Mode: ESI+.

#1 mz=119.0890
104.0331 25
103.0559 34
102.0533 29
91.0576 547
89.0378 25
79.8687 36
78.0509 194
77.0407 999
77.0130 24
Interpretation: Ion C6H15S+, likely [M+H]+ of C6H14S; structure open. RT 9.5 min.

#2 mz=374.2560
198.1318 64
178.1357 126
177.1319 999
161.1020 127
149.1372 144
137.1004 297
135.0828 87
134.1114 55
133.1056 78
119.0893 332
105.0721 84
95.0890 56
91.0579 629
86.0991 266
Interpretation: Ion formula probably C19H36NO6+. The call may need more than this one scan. Some main peaks are unassigned, so the spectrum may be mixed. RT 11.6 min.

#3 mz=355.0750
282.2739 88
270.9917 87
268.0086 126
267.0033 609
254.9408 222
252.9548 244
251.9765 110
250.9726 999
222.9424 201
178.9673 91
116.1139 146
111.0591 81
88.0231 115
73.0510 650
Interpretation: Likely inorganic or metal-containing ion. RT 13.1 min.
